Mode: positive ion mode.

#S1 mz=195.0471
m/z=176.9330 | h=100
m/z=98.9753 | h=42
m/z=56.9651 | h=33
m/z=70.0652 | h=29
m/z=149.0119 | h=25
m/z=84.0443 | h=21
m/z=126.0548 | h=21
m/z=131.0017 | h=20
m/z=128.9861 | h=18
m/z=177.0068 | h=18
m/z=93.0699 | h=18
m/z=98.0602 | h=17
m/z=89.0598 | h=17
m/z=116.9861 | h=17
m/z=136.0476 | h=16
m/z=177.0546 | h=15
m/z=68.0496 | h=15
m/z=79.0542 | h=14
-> Low-mass fragments fit 93.0699 C7H9+, 79.0542 C6H7+. No confident formula. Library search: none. Retention 1.8 min.

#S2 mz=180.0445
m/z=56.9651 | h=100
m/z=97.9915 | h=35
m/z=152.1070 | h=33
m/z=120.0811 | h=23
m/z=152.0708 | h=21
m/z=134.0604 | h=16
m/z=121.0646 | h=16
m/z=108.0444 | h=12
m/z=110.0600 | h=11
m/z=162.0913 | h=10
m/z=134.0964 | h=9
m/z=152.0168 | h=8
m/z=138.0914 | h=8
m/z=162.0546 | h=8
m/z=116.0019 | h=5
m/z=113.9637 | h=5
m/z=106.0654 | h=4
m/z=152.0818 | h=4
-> Probably not a sample metabolite as such: calcium adduct ion, CaC6H10N3O+. Estimated probability 0.53. Retention 2.6 min.

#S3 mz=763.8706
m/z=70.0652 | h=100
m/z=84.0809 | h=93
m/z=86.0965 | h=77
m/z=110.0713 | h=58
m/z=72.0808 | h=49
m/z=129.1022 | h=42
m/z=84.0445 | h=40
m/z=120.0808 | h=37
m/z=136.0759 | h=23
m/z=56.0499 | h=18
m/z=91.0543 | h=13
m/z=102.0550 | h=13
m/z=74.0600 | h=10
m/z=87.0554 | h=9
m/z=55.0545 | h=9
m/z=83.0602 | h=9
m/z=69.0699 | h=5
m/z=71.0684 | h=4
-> Low-mass fragments fit 136.0759 C8H10NO+, 129.1022 C6H13N2O+, 120.0808 C8H10N+, 110.0713 C5H8N3+, 102.0550 C4H8NO2+, 91.0543 C7H7+, 87.0554 C3H7N2O+, 86.0965 C5H12N+, 84.0809 C5H10N+, 84.0445 C4H6NO+, 83.0602 C4H7N2+, 74.0600 C3H8NO+, 72.0808 C4H10N+, 70.0652 C4H8N+, 56.0499 C3H6N+, 55.0545 C4H7+. Often a marker: 136.0759 (tyrosine immonium), 120.0808 (phenylalanine immonium), 110.0713 (histidine immonium); isomers are possible. No confident formula. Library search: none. Retention 2.6 min.

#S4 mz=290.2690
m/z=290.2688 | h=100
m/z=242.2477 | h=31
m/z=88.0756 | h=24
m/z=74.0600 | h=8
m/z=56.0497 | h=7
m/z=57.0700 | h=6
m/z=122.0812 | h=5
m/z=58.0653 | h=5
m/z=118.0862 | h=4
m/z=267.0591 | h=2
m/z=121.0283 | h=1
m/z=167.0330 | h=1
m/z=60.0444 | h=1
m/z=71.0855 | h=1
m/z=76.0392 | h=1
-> C16H36NO3+; most likely C16H35NO3 as [M+H]+. No structure assigned. Estimated probability 0.88. Retention 2.8 min.
Candidates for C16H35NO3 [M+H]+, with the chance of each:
- N,N-bis(2-hydroxyethyl)dodecan-1-amine oxide, CCCCCCCCCCCC[N+]([O-])(CCO)CCO (49%)
- other (51%)
Assigned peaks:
- 56.0497 C3H6N+
- 57.0700 C4H9+
- 58.0653 C3H8N+
- 60.0444 C2H6NO+
- 71.0855 C5H11+
- 74.0600 C3H8NO+
- 76.0392 C2H6NO2+
- 88.0756 C4H10NO+
- 118.0862 C5H12NO2+
- 122.0812 C4H12NO3+
- 242.2477 C15H32NO+ (CH4O2 lost)
- 290.2688 C16H36NO3+ (precursor)

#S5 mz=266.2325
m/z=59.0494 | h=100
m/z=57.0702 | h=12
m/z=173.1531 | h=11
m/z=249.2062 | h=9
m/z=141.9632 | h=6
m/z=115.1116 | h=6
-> [M+NH4]+ of C13H28O4; a weak lead is Tri(propylene glycol) butyl ether, CCCCOCC(C)OCC(C)OCC(C)O or something close to it. Estimated probability 0.56. Retention 2.8 min.
Candidates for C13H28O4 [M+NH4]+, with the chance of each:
- Tri(propylene glycol) butyl ether, CCCCOCC(C)OCC(C)OCC(C)O (37%)
- 3-[3-(3-butoxypropoxy)propoxy]propan-1-ol, CCCCOCCCOCCCOCCCO (14%)
- other (49%)
Assigned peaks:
- 57.0702 C4H9+
- 59.0494 C3H7O+
- 115.1116 C7H15O+
- 173.1531 C10H21O2+ (C3H11NO2 lost)
- 249.2062 C13H29O4+ (NH3 lost)

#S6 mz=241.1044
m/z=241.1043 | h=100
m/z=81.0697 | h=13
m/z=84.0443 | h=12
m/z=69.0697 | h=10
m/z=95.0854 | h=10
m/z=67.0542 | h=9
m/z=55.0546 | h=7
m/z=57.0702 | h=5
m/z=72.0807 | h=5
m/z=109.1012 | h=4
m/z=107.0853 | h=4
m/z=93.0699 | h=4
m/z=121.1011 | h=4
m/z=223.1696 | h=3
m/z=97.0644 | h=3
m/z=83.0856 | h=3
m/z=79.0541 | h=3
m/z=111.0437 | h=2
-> Best ion formula, uncertain: C10H18NaO5+. Estimated probability 0.51. Retention 2.9 min.
Assigned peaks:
- 55.0546 C4H7+
- 57.0702 C4H9+
- 67.0542 C5H7+
- 69.0697 C5H9+
- 79.0541 C6H7+
- 81.0697 C6H9+
- 83.0856 C6H11+
- 93.0699 C7H9+
- 95.0854 C7H11+
- 97.0644 C6H9O+
- 107.0853 C8H11+
- 109.1012 C8H13+
- 111.0437 C6H7O2+
- 121.1011 C9H13+
- 241.1043 C10H18NaO5+ (precursor)

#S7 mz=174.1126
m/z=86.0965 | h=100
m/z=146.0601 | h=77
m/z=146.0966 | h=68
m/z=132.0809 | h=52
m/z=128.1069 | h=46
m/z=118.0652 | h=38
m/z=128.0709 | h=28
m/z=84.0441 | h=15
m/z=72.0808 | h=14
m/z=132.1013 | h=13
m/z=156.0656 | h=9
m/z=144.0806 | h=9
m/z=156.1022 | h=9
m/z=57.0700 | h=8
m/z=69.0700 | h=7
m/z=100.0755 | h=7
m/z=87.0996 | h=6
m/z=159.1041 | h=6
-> C8H16NO3+; most likely C8H15NO3 as [M+H]+. No structure assigned. Retention 3.0 min.

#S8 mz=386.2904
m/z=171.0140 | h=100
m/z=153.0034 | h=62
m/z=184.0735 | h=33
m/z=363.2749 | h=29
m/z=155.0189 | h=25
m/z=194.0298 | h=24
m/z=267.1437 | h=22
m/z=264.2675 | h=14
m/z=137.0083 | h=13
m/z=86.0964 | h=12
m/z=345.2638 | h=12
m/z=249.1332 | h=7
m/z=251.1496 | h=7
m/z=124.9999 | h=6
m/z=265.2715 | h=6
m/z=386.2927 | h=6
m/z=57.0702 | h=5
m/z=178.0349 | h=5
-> Low-mass fragments fit 86.0964 C5H12N+, 57.0702 C4H9+. No confident formula. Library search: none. Retention 3.5 min.

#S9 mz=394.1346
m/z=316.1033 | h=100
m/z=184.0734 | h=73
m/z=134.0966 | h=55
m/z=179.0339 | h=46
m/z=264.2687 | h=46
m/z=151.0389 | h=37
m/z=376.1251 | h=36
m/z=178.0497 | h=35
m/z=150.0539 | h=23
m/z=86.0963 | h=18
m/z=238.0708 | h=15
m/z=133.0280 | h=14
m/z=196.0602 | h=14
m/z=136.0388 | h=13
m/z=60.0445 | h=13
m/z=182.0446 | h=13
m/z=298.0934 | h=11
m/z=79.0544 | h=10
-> Precursor loses H2O to 376.1251. Low-mass fragments fit 134.0966 C9H12N+, 86.0963 C5H12N+, 79.0544 C6H7+, 60.0445 C2H6NO+. No confident formula. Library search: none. Retention 3.8 min.

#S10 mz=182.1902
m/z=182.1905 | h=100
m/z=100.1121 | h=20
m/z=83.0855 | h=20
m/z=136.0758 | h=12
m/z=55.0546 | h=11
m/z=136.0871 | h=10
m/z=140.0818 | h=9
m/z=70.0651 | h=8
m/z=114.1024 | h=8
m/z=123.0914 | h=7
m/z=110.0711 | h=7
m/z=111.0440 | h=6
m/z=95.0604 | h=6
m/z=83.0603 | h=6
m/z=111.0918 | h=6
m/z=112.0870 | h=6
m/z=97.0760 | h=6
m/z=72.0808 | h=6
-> The ion is C12H24N+. Retention 4.3 min.

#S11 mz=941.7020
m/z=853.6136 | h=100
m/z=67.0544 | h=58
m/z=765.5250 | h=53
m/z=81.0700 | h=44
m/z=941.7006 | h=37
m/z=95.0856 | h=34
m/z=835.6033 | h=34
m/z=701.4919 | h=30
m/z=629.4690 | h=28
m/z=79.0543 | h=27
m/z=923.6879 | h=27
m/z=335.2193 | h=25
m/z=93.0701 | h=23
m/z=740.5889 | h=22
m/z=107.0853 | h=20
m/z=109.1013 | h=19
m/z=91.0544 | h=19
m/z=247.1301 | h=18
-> Low-mass fragments fit 109.1013 C8H13+, 107.0853 C8H11+, 95.0856 C7H11+, 93.0701 C7H9+, 91.0544 C7H7+, 81.0700 C6H9+, 79.0543 C6H7+, 67.0544 C5H7+. Often a marker: 91.0544 (benzyl or tropylium); isomers are possible. No confident formula. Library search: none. Retention 4.4 min.

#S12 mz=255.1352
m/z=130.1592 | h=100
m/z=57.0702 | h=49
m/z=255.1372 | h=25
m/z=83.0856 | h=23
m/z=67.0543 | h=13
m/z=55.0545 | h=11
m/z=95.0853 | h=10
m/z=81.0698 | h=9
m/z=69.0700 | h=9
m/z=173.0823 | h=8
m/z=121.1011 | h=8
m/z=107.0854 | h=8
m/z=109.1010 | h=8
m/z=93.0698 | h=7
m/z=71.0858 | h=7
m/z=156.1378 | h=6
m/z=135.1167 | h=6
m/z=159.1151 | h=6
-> Best ion formula, uncertain: C13H15N6+. This ion alone may not settle the call. Estimated probability 0.74. Retention 5.0 min.
Assigned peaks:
- 55.0545 C4H7+
- 57.0702 C4H9+
- 67.0543 C5H7+
- 69.0700 C5H9+
- 71.0858 C5H11+
- 81.0698 C6H9+
- 83.0856 C6H11+
- 93.0698 C7H9+
- 95.0853 C7H11+
- 107.0854 C8H11+
- 121.1011 C9H13+
- 173.0823 C9H9N4+ (C4H6N2 lost)
- 255.1372 C13H15N6+ (precursor)

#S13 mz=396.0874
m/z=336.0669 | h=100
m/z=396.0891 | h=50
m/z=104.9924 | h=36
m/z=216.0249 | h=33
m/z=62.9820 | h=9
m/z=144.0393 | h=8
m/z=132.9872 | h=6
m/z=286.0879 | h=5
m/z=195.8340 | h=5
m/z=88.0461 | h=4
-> Precursor loses C2H4O2 to 336.0669, C6H12O6 to 216.0249. No confident formula. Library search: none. Retention 5.6 min.

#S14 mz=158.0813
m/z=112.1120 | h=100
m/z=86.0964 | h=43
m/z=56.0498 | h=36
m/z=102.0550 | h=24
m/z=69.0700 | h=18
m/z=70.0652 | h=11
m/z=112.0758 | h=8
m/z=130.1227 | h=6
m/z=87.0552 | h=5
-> C7H12NO3+; most likely C7H11NO3 as [M+H]+. No structure assigned. Estimated probability 0.75. Retention 5.6 min.
Assigned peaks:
- 56.0498 C3H6N+
- 69.0700 C5H9+ (C2H3NO3 lost)
- 70.0652 C4H8N+ (C3H4O3 lost)
- 86.0964 C5H12N+ (C2O3 lost)
- 102.0550 C4H8NO2+ (C3H4O lost)
- 112.0758 C6H10NO+ (CH2O2 lost)

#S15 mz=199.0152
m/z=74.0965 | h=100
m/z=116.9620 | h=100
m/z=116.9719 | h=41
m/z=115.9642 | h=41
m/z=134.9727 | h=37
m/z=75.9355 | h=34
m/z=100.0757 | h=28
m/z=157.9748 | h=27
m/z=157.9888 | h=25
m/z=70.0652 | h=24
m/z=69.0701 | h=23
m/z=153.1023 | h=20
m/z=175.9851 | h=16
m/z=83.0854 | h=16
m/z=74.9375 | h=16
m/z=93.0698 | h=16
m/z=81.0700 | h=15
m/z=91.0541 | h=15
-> Low-mass fragments fit 91.0541 C7H7+. No confident formula. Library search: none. Retention 5.8 min.

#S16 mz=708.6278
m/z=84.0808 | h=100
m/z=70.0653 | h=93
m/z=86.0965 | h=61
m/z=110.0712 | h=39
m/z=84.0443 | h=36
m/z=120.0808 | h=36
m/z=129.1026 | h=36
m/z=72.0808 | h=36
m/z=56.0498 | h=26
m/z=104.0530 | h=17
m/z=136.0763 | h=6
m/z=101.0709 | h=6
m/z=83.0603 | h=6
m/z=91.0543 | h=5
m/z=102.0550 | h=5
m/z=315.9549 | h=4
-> Low-mass fragments fit 129.1026 C6H13N2O+, 120.0808 C8H10N+, 110.0712 C5H8N3+, 101.0709 C4H9N2O+, 86.0965 C5H12N+, 84.0808 C5H10N+, 84.0443 C4H6NO+, 83.0603 C4H7N2+, 72.0808 C4H10N+, 70.0653 C4H8N+, 56.0498 C3H6N+. Often a marker: 120.0808 (phenylalanine immonium), 110.0712 (histidine immonium), 86.0965 (leucine or isoleucine immonium); isomers are possible. No confident formula. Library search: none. Retention 6.0 min.

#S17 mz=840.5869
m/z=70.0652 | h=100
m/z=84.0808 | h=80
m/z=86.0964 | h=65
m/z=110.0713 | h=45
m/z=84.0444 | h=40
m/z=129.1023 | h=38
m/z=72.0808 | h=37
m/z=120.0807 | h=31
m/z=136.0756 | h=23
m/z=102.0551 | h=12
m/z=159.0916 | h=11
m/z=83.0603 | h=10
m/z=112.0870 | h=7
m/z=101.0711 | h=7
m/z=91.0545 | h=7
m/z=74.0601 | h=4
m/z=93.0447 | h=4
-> Low-mass fragments fit 159.0916 C10H11N2+, 136.0756 C8H10NO+, 129.1023 C6H13N2O+, 120.0807 C8H10N+, 112.0870 C5H10N3+, 110.0713 C5H8N3+, 102.0551 C4H8NO2+, 101.0711 C4H9N2O+, 91.0545 C7H7+, 86.0964 C5H12N+, 84.0808 C5H10N+, 84.0444 C4H6NO+, 83.0603 C4H7N2+, 72.0808 C4H10N+, 70.0652 C4H8N+. Often a marker: 136.0756 (tyrosine immonium), 120.0807 (phenylalanine immonium), 110.0713 (histidine immonium); isomers are possible. No confident formula. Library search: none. Retention 6.1 min.

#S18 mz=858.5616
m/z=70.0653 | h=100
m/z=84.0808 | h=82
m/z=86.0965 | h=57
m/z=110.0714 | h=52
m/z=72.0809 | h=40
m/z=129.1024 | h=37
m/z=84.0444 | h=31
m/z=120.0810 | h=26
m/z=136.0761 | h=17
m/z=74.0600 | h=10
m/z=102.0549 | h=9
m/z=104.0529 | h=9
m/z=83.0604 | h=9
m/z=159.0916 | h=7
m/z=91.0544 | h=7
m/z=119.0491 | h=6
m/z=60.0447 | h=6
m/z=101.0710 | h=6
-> Low-mass fragments fit 159.0916 C10H11N2+, 136.0761 C8H10NO+, 129.1024 C6H13N2O+, 120.0810 C8H10N+, 110.0714 C5H8N3+, 102.0549 C4H8NO2+, 101.0710 C4H9N2O+, 91.0544 C7H7+, 86.0965 C5H12N+, 84.0808 C5H10N+, 84.0444 C4H6NO+, 83.0604 C4H7N2+, 74.0600 C3H8NO+, 72.0809 C4H10N+, 70.0653 C4H8N+, 60.0447 C2H6NO+. Often a marker: 136.0761 (tyrosine immonium), 120.0810 (phenylalanine immonium), 110.0714 (histidine immonium); isomers are possible. No confident formula. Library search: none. Retention 6.1 min.

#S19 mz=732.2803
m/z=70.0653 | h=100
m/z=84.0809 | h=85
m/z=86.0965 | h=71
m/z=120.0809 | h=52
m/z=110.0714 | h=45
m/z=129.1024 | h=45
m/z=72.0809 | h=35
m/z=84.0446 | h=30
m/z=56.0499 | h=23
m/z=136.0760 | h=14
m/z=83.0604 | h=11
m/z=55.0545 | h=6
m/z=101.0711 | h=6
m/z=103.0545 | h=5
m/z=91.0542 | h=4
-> Low-mass fragments fit 136.0760 C8H10NO+, 129.1024 C6H13N2O+, 120.0809 C8H10N+, 110.0714 C5H8N3+, 101.0711 C4H9N2O+, 86.0965 C5H12N+, 84.0809 C5H10N+, 84.0446 C4H6NO+, 83.0604 C4H7N2+, 72.0809 C4H10N+, 70.0653 C4H8N+, 56.0499 C3H6N+, 55.0545 C4H7+. Often a marker: 120.0809 (phenylalanine immonium), 110.0714 (histidine immonium), 86.0965 (leucine or isoleucine immonium); isomers are possible. No confident formula. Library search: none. Retention 6.2 min.

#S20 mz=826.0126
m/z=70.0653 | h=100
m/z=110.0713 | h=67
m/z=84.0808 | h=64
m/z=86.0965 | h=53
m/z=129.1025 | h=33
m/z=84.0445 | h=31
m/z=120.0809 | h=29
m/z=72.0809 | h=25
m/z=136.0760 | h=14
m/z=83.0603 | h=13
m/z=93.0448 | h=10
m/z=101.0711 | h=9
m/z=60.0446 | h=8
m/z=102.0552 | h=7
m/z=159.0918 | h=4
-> Low-mass fragments fit 136.0760 C8H10NO+, 129.1025 C6H13N2O+, 120.0809 C8H10N+, 110.0713 C5H8N3+, 102.0552 C4H8NO2+, 101.0711 C4H9N2O+, 93.0448 C5H5N2+, 86.0965 C5H12N+, 84.0808 C5H10N+, 84.0445 C4H6NO+, 83.0603 C4H7N2+, 72.0809 C4H10N+, 70.0653 C4H8N+, 60.0446 C2H6NO+. Often a marker: 120.0809 (phenylalanine immonium), 110.0713 (histidine immonium), 86.0965 (leucine or isoleucine immonium); isomers are possible. No confident formula. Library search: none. Retention 6.2 min.

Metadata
Acquired on: Q Exactive
Sample: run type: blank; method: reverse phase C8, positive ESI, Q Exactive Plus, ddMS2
Study: Mice GIMap Large-Intestine Positive
MassIVE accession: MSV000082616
